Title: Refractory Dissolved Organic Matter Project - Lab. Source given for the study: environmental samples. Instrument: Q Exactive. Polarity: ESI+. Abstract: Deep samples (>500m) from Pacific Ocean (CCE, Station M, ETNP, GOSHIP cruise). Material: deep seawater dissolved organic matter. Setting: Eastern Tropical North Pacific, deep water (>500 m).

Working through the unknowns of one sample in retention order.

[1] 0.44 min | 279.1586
91.116:204
95.070:200
97.064:195 "C6H9O+"
103.993:188
126.035:200
149.023:999 "C8H5O3+"
163.110:355
167.033:373 "C8H7O4+"
173.096:372 "C12H13O+"
191.069:375 "C11H11O3+ (C5H12O lost)"
219.101:520 "C13H15O3+ (C3H8O lost)"
233.080:410
233.116:242 "C14H17O3+ (C2H6O lost)"
279.160:639 "precursor"
ID: Likely formula C16H22O4 ([M+H]+, ion C16H23O4+). Class: Benzene and substituted derivatives.
Chance of each structure for C16H22O4 [M+H]+: Diisobutyl phthalate, CC(C)COC(=O)c1ccccc1C(=O)OCC(C)C (11%); 2-Methyl butyl propyl phthalate, CCCOC(=O)c1ccccc1C(=O)OCC(C)CC (3%); di-sec-butyl phthalate, CCC(C)OC(=O)c1ccccc1C(=O)OC(C)CC (3%); 2-O-pentan-2-yl 1-O-propan-2-yl benzene-1,2-dicarboxylate, CCCC(C)OC(=O)c1ccccc1C(=O)OC(C)C (3%); not listed (80%)

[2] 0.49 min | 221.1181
54.016:22
106.995:22
121.064:51 "C8H9O+"
133.063:24
133.101:24 "C10H13+ (C3H4O3 lost)"
139.077:24
151.111:35 "C10H15O+ (C3H2O2 lost)"
153.090:32 "C9H13O2+ (C4H4O lost)"
161.059:64 "C10H9O2+ (C3H8O lost)"
161.096:95 "C11H13O+ (C2H4O2 lost)"
165.054:463 "C9H9O3+ (C4H8 lost)"
165.091:25 "C10H13O2+ (C3H4O lost)"
175.075:49 "C11H11O2+ (C2H6O lost)"
175.111:72 "C12H15O+ (CH2O2 lost)"
179.071:24
179.106:316 "C11H15O2+ (C2H2O lost)"
192.089:23
193.048:43
193.086:52 "C11H13O3+ (C2H4 lost)"
193.122:41 "C12H17O2+ (CO lost)"
193.158:50
202.047:21
203.034:24
203.070:51
203.106:51 "C13H15O2+ (H2O lost)"
204.040:25
221.116:999 "precursor"
ID: Likely formula C13H16O3 ([M+H]+, ion C13H17O3+).

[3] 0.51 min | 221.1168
56.996:24 "C2HO2+"
83.886:25
121.064:63 "C8H9O+"
133.100:28 "C10H13+ (C3H4O3 lost)"
147.080:27 "C10H11O+ (C3H6O2 lost)"
151.013:25
153.090:27 "C9H13O2+ (C4H4O lost)"
161.058:45 "C10H9O2+ (C3H8O lost)"
161.069:24
161.095:78 "C11H13O+ (C2H4O2 lost)"
165.054:421 "C9H9O3+ (C4H8 lost)"
165.090:30 "C10H13O2+ (C3H4O lost)"
175.074:61 "C11H11O2+ (C2H6O lost)"
175.110:67 "C12H15O+ (CH2O2 lost)"
175.146:39
179.069:45 "C10H11O3+ (C3H6 lost)"
179.106:333 "C11H15O2+ (C2H2O lost)"
189.091:33 "C12H13O2+ (CH4O lost)"
193.048:40
193.084:48
193.121:42 "C12H17O2+ (CO lost)"
193.156:66
199.909:25
203.033:23
203.106:66 "C13H15O2+ (H2O lost)"
203.142:54
221.116:999 "precursor"
ID: Likely formula C13H16O3 ([M+H]+, ion C13H17O3+).

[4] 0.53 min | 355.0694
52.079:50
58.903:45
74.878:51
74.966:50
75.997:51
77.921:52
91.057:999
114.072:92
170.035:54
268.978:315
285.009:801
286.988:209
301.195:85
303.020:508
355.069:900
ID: Likely siloxane background ion. This scan alone may not settle the call.

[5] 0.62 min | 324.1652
130.086:382 "C6H12NO2+"
274.129:274
292.138:999 "C12H22NO7+ (CH4O lost)"
306.156:167
ID: Likely formula C13H25NO8 ([M+H]+, ion C13H26NO8+). Class: Organooxygen compounds. This scan alone may not settle the call.

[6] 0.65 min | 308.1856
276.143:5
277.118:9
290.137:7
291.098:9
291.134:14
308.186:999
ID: Tentative composition C17H26NO4+. This scan alone may not settle the call.

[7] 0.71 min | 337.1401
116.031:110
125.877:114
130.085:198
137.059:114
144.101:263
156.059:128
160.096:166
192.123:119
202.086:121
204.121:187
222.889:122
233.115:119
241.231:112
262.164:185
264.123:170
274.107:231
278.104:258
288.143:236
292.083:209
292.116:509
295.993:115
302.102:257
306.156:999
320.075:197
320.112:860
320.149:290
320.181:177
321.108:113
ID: Tentative composition C17H17N6O2+. Some main peaks are unassigned, so the spectrum may be mixed.

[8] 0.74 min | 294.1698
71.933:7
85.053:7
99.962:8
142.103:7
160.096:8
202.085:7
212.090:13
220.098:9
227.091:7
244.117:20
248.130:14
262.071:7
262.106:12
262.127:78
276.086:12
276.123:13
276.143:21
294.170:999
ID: Tentative composition C16H24NO4+. Another ion of the same compound would help confirm this.

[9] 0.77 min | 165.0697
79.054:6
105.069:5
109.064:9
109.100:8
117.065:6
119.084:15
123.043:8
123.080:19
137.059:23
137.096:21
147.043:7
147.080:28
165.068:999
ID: By mass alone: 117.065 C4H9N2O2+. No confident formula. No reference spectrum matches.

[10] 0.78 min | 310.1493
57.925:85
62.942:89
69.001:86
69.068:92
83.048:82
116.070:194 "C5H10NO2+"
126.034:82
130.086:276 "C6H12NO2+"
131.918:95
146.080:150 "C6H12NO3+"
168.064:93
208.095:108
222.119:200
246.096:90 "C10H16NO6+ (C2H8O2 lost)"
257.085:87
260.111:389
274.128:191 "C12H20NO6+ (2 H2O lost)"
278.122:999 "C11H20NO7+ (CH4O lost)"
292.116:153
292.140:557
293.108:100
ID: Tentative composition C12H24NO8+. Another ion of the same compound would help confirm this.

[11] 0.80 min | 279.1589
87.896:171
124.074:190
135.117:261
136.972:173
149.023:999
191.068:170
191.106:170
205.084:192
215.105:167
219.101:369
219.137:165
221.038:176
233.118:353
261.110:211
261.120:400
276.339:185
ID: Likely formula C16H22O4 ([M+H]+, ion C16H23O4+).

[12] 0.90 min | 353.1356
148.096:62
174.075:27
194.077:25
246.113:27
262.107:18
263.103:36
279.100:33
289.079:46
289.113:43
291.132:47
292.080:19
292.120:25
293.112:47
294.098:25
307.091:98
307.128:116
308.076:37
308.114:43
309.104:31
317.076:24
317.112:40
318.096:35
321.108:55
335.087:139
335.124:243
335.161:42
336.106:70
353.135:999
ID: Mass differences fit H2O to 335.124, CH3NO to 308.114, CH2O2 to 307.128. By mass alone: 148.096 C6H14NO3+. No confident formula. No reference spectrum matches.

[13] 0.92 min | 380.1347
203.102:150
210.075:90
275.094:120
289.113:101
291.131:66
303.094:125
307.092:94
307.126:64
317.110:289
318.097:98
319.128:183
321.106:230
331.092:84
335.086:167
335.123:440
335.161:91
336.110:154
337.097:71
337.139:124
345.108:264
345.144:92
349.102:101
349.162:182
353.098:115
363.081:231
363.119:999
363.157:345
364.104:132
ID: Likely metal adduct ion.

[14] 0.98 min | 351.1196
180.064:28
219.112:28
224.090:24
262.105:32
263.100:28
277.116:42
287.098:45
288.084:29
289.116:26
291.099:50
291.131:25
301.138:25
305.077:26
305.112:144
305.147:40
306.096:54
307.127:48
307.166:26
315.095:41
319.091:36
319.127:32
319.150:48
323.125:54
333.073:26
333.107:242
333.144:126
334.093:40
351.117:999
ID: Mass differences fit NH3 to 334.093, CO to 323.125, C2H6O to 305.077, C2H4O2 to 291.099. No confident formula. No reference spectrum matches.

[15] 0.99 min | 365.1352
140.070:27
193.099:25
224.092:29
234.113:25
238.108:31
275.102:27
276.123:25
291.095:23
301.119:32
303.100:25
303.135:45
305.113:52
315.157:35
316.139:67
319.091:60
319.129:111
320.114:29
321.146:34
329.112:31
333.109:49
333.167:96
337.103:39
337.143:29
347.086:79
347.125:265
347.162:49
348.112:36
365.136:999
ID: Mass differences fit H2O to 347.125, CH4O to 333.109, CH2O2 to 319.129, C2H4O2 to 305.113. By mass alone: 140.070 C7H10NO2+. No confident formula. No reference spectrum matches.

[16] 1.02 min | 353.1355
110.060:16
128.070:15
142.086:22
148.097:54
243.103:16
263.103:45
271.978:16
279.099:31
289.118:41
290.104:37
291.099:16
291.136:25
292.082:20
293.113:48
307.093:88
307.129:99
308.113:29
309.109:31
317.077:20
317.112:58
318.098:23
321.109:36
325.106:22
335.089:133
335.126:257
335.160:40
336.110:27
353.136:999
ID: Mass differences fit CH2O2 to 307.129, C2H6O to 307.093, C2H4O2 to 293.113, CH2O2 + H2O to 289.118. By mass alone: 148.097 C6H14NO3+, 142.086 C7H12NO2+, 128.070 C6H10NO2+, 110.060 C6H8NO+. No confident formula. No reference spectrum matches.

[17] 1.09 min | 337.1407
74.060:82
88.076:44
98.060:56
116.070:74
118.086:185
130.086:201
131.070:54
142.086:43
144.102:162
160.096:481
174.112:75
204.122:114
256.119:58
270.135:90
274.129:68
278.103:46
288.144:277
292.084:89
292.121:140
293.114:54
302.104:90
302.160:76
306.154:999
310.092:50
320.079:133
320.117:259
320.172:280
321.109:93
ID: By mass alone: 174.112 C8H16NO3+, 160.096 C7H14NO3+, 144.102 C7H14NO2+, 131.070 C6H11O3+, 130.086 C6H12NO2+, 118.086 C5H12NO2+, 116.070 C5H10NO2+, 98.060 C5H8NO+, 74.060 C3H8NO+. No confident formula. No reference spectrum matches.

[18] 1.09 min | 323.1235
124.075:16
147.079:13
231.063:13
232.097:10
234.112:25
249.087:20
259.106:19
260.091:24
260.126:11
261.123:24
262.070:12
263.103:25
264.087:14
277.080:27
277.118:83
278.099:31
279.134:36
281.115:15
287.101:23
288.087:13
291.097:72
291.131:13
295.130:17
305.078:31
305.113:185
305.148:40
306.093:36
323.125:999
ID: Mass differences fit H2O to 305.113, CH4O to 291.097, CO2 to 279.134, CH2O2 to 277.118. By mass alone: 124.075 C7H10NO+. Tentative formulas, best first: C13H21ClN4NaO2+ (score 0.16, explains 72%). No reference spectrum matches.

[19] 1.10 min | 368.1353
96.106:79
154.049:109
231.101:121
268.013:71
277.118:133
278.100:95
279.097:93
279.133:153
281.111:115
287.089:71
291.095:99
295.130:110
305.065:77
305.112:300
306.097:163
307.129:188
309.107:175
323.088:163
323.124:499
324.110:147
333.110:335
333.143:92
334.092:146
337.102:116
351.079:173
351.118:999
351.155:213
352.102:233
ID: Likely metal adduct ion.
